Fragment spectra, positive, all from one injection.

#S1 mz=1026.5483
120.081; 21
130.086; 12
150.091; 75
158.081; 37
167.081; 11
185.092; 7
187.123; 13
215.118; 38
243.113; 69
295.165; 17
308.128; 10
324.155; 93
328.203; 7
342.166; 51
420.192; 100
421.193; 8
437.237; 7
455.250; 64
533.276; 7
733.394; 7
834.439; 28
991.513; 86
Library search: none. No formula scored well. Losses from the precursor: H2O + NH3 to 991.513. Low-mass fragments fit 158.081 C7H12NO3+, 150.091 C9H12NO+, 130.086 C6H12NO2+, 120.081 C8H10N+. Commonly read as 120.081 (phenylalanine immonium), though other structures fit. RT = 258 s

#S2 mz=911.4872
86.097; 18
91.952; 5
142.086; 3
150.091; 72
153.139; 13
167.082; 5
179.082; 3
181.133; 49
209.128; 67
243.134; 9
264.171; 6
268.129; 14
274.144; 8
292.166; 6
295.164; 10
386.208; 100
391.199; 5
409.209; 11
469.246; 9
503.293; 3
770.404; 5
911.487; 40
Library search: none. No formula scored well. Low-mass fragments fit 153.139 C9H17N2+, 150.091 C9H12NO+, 86.097 C5H12N+. Commonly read as 86.097 (leucine or isoleucine immonium), though other structures fit. RT = 257 s

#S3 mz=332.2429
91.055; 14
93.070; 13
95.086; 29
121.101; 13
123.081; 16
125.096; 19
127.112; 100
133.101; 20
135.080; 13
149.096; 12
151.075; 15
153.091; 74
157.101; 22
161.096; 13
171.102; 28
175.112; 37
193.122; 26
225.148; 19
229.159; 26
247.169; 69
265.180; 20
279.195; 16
Best ion formula, uncertain: C17H34NO5+. A better scan would help confirm this. (p = 0.71). RT = 244 s.
Assigned peaks: 91.055 C7H7+; 93.070 C7H9+; 95.086 C7H11+; 121.101 C9H13+; 123.081 C8H11O+; 125.096 C8H13O+; 127.112 C8H15O+; 133.101 C10H13+ loss of C7H21NO5; 135.080 C9H11O+ loss of C8H23NO4; 149.096 C10H13O+ loss of C7H21NO4; 151.075 C9H11O2+ loss of C8H23NO3; 153.091 C9H13O2+ loss of C8H21NO3; 157.101 C12H13+ loss of C5H21NO5; 161.096 C11H13O+ loss of C6H21NO4; 171.102 C9H15O3+ loss of C8H19NO2; 175.112 C12H15O+ loss of C5H19NO4; 229.159 C16H21O+ loss of CH13NO4; 247.169 C16H23O2+ loss of CH11NO3; 265.180 C16H25O3+ loss of CH9NO2; 279.195 C17H27O3+ loss of 2 H2O + NH3

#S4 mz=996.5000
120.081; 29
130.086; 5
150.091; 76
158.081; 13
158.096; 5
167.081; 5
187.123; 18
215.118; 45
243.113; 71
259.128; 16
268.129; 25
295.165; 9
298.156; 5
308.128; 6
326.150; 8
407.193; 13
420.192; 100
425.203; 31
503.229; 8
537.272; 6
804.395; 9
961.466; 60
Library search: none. No formula scored well. Losses from the precursor: H2O + NH3 to 961.466. Low-mass fragments fit 158.096 C11H12N+, 158.081 C7H12NO3+, 150.091 C9H12NO+, 130.086 C6H12NO2+, 120.081 C8H10N+. Commonly read as 120.081 (phenylalanine immonium), though other structures fit. RT = 237 s

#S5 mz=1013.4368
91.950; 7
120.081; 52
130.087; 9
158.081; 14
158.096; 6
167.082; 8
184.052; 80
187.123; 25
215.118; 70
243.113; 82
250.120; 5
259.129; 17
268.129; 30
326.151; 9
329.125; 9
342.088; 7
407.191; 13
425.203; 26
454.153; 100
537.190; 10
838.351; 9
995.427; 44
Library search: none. No formula scored well. Losses from the precursor: H2O to 995.427. Low-mass fragments fit 167.082 C8H11N2O2+, 158.096 C11H12N+, 158.081 C7H12NO3+, 130.087 C6H12NO2+, 120.081 C8H10N+. Commonly read as 120.081 (phenylalanine immonium), though other structures fit. RT = 250 s

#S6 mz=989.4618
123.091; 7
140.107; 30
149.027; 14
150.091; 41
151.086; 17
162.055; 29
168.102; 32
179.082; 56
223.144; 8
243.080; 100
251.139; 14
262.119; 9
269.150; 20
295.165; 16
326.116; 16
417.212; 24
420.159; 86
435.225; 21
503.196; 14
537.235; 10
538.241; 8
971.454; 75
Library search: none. No formula scored well. Losses from the precursor: H2O to 971.454. Low-mass fragments fit 150.091 C9H12NO+, 140.107 C8H14NO+, 123.091 C7H11N2+. RT = 238 s

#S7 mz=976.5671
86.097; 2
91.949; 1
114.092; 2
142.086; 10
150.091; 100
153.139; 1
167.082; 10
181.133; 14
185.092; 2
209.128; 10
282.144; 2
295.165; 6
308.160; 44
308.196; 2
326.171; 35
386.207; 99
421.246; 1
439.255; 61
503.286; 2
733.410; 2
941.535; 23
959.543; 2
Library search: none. No formula scored well. Low-mass fragments fit 167.082 C8H11N2O2+, 150.091 C9H12NO+, 142.086 C7H12NO2+. RT = 263 s

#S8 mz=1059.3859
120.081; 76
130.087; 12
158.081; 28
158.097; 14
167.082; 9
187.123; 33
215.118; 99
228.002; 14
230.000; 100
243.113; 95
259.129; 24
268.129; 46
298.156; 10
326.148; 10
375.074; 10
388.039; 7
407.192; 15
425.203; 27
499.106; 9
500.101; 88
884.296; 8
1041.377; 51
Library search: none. No formula scored well. Losses from the precursor: H2O to 1041.377. Low-mass fragments fit 167.082 C8H11N2O2+, 158.097 C11H12N+, 158.081 C7H12NO3+, 130.087 C6H12NO2+, 120.081 C8H10N+. Commonly read as 120.081 (phenylalanine immonium), though other structures fit. RT = 252 s

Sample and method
Species: Rivularia
Mass spectrometer: Q Exactive
Preparation in this study: Extract in CH2Cl2/MeOH, C18 SPE fractionation, preparative HPLC. Micro-flow UHPLC (Kinetex C18 150x1 mm) with Q Exactive, positive DDA MS/MS, 5-99% ACN gradient.
Study design: Native metabolomics screen of a marine Rivularia cyanobacteria extract and its fractions for chymotrypsin-binding protease inhibitors. Purified compounds and SPE fractions were analysed by LC-MS/MS.
Method: metabolomics LC-MS/MS, positive mode, Q Exactive
Dataset: Native Metabolomics Protease Inhibitor Screening of Cyanobacteria Extracts
Tags: Functional Metabolomics, Native Metabolomics, LC-MS/MS, Protease Inhibitor
Repository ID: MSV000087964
